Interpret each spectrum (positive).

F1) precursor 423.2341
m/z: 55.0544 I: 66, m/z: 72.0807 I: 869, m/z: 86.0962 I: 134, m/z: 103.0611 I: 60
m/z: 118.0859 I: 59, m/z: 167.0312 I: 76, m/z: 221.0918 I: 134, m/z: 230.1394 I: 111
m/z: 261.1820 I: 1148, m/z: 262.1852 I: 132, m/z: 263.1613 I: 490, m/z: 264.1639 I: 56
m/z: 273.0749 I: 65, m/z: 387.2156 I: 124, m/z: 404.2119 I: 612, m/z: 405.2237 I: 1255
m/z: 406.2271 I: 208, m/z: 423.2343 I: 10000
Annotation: Mass differences fit H2O to 405.2237, C6H10O5 to 261.1820. Fragments with one fitting formula: 86.0962 C5H12N+, 72.0807 C4H10N+, 55.0544 C4H7+. Elutes at 3.7 min.

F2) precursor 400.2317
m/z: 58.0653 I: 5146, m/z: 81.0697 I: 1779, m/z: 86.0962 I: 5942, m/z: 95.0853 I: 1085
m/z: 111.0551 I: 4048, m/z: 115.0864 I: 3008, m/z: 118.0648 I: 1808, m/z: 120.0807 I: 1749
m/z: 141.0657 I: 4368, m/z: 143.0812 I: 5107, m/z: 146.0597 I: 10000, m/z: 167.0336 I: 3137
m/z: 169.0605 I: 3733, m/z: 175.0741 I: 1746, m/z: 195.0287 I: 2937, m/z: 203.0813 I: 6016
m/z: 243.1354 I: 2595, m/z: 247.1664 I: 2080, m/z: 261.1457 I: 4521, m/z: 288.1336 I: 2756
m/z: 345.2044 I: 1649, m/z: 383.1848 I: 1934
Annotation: Composition C20H34NO7+; not identified further. This scan alone may not settle the call. Elutes at 3.7 min.

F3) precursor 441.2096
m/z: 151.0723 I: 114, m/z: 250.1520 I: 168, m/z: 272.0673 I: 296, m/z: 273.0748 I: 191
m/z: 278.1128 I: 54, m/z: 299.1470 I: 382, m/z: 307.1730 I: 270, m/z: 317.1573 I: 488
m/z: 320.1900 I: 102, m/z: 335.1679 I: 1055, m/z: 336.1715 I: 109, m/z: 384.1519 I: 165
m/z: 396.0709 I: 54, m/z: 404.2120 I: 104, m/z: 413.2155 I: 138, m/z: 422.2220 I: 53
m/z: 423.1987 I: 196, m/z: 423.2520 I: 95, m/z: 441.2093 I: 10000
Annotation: Ion C21H30N4NaO5+, likely [M+Na]+ of C21H30N4O5; structure open. Class: Carboxylic acids and derivatives. Estimated probability 0.79. Elutes at 3.7 min.
Peaks:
- 151.0723 C7H12NaO2+
- 250.1520 C11H21N3NaO2+ (loss of C10H9NO3)
- 272.0673 C15H12O5+•
- 273.0748 C15H13O5+ (loss of C6H17N4Na)
- 278.1128 C13H16N3O4+ (loss of C8H14NNaO)
- 299.1470 C14H20N4NaO2+ (loss of C7H10O3)
- 307.1730 C13H24N4NaO3+ (loss of C8H6O2)
- 317.1573 C14H22N4NaO3+ (loss of C7H8O2)
- 335.1679 C14H24N4NaO4+ (loss of C7H6O)
- 384.1519 C18H23N3NaO5+ (loss of C3H7N)
- 413.2155 C20H30N4NaO4+ (loss of CO)
- 423.1987 C21H28N4NaO4+ (loss of H2O)
- 441.2093 precursor

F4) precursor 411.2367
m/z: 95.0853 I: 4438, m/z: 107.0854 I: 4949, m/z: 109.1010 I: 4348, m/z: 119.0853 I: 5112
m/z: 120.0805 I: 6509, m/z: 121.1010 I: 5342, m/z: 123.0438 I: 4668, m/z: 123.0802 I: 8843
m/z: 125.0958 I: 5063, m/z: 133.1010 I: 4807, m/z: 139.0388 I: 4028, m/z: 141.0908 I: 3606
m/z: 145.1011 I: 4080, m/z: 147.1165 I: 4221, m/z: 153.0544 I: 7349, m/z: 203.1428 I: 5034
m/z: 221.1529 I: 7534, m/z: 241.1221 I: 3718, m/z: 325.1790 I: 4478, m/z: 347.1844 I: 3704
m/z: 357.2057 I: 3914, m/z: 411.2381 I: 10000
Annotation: Mass differences fit 3 H2O to 357.2057. Fragments with one fitting formula: 153.0544 C8H9O3+, 147.1165 C11H15+, 145.1011 C11H13+, 141.0908 C8H13O2+, 139.0388 C7H7O3+, 133.1010 C10H13+, 125.0958 C8H13O+, 123.0802 C8H11O+, 123.0438 C7H7O2+, 120.0805 C8H10N+, 119.0853 C9H11+, 109.1010 C8H13+, 107.0854 C8H11+, 95.0853 C7H11+. Elutes at 3.7 min.

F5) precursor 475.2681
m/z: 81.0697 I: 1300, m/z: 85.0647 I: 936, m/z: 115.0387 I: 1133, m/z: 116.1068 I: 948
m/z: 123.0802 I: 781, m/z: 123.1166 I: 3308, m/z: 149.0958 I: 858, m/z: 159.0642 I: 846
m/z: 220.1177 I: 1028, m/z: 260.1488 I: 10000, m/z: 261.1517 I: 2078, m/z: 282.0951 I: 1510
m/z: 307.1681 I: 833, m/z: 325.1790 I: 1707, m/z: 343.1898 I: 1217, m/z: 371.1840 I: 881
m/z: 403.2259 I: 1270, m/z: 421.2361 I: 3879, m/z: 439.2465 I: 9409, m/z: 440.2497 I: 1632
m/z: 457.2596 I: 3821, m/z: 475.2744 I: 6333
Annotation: Mass differences fit 2 H2O to 439.2465, 3 H2O to 421.2361. Fragments with one fitting formula: 149.0958 C10H13O+, 123.1166 C9H15+, 123.0802 C8H11O+, 116.1068 C6H14NO+, 115.0387 C5H7O3+, 85.0647 C5H9O+, 81.0697 C6H9+. Elutes at 3.7 min.

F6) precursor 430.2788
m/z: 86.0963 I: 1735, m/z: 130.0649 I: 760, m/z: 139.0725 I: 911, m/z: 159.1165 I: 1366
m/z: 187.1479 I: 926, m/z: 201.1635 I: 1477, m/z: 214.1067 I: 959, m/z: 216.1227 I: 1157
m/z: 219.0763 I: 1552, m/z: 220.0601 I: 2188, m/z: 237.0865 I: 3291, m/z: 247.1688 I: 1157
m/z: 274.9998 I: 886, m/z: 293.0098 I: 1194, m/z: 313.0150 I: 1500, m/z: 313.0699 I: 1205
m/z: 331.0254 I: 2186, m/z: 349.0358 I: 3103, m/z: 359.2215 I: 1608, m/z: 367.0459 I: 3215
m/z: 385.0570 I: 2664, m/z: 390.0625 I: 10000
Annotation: Tentative composition C22H40NO7+. This scan alone may not settle the call. Some main peaks are unassigned, so the spectrum may be mixed. Elutes at 3.7 min.

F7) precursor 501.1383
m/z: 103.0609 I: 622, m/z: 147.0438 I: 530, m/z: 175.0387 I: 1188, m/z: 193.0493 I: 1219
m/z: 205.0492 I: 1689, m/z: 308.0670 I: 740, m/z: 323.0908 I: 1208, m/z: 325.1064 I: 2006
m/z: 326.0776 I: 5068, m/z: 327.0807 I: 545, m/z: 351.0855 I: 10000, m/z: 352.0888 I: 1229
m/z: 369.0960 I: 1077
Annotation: Ion C25H25O11+, likely [M+H]+ of C25H24O11; structure open. Estimated probability 0.75. Elutes at 3.7 min.
Peaks:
- 147.0438 C9H7O2+
- 175.0387 C10H7O3+
- 193.0493 C10H9O4+
- 205.0492 C11H9O4+
- 323.0908 C19H15O5+ (loss of C6H10O6)
- 325.1064 C19H17O5+ (loss of C6H8O6)
- 326.0776 C18H14O6+•
- 351.0855 C20H15O6+ (loss of C5H10O5)
- 369.0960 C20H17O7+ (loss of C5H8O4)

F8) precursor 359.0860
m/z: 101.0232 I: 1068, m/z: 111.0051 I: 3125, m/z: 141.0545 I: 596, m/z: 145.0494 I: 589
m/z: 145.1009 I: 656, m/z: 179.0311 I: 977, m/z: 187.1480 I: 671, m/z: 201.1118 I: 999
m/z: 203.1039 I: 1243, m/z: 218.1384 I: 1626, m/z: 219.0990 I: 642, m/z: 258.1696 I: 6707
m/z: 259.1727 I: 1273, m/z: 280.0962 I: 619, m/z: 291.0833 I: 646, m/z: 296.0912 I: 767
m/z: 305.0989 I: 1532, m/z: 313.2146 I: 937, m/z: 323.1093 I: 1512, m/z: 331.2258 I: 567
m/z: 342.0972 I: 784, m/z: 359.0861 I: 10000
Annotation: Mass differences fit HCl to 323.1093. Fragments with one fitting formula: 145.1009 C11H13+, 145.0494 C6H9O4+, 141.0545 C7H9O3+, 101.0232 C4H5O3+. Elutes at 3.7 min.

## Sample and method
Organism: Alternaria
Mass spectrometer: Q Exactive
Method: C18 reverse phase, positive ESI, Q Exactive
Extract: ethyl acetate
Time: 3 weeks
Material: fungal culture extract
Project: Chemical and Genetic Fungal Diversity
